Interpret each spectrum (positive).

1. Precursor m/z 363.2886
79.054 14 C6H7+
81.033 25 C5H5O+
81.070 20 C6H9+
93.069 15 C7H9+
95.083 13
111.121 22
120.095 13
121.101 22 C9H13+
131.082 12
137.107 14
137.132 13 C10H17+
145.100 31 C11H13+
151.146 13
159.117 20 C12H15+
174.138 13
186.780 11
187.147 11 C14H19+
221.187 18 C13H26NaO+
233.178 16
234.188 11
237.986 11
247.242 11 C18H31+
248.252 13
257.241 13
285.256 55
286.263 14
303.182 13
303.266 100 C19H36NaO+ (loss of C2H4O2)
Result: Ion formula probably C21H40NaO3+. Another ion of the same compound would help confirm this. Retention 7.4 min.

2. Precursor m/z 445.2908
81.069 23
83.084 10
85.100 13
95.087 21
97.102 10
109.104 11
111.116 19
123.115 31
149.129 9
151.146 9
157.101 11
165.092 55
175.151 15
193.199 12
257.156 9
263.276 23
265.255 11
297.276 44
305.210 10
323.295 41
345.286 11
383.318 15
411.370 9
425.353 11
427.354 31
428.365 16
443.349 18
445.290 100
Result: Low-mass fragments fit 157.101 C12H13+, 97.102 C7H13+, 85.100 C6H13+, 81.069 C6H9+. No formula scored well. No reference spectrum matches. Retention 7.9 min.

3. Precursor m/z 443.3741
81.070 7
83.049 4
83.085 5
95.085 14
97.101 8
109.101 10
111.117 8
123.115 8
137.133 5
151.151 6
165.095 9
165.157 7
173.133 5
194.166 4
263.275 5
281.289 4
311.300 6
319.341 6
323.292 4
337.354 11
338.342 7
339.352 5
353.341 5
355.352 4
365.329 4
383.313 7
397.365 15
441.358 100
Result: Ranked ion formulas (unconfirmed): C26H51O5+ 0.85; C27H47N4O+ 0.12. Top candidate: [M+H]+ of C26H50O5. If C26H51O5+: peaks explained: 397.365 C25H49O3+, 383.313 C23H43O4+, 353.341 C23H45O2+, 173.133 C13H17+, 137.133 C10H17+, 111.117 C8H15+, 109.101 C8H13+, 97.101 C7H13+, 95.085 C7H11+, 83.085 C6H11+, 81.070 C6H9+. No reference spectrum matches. Retention 8.0 min.

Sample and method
Source: Homo sapiens
Acquired on: maXis impact HD
Preparation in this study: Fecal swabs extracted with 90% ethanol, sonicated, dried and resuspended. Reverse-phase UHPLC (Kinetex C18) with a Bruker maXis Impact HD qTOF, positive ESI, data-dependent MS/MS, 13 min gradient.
Extract: 90% ethanol-water
Method: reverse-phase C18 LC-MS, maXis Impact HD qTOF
Material: stool (fecal swab)
Study: American Gut Phase 1 - Metabolomics
Accession: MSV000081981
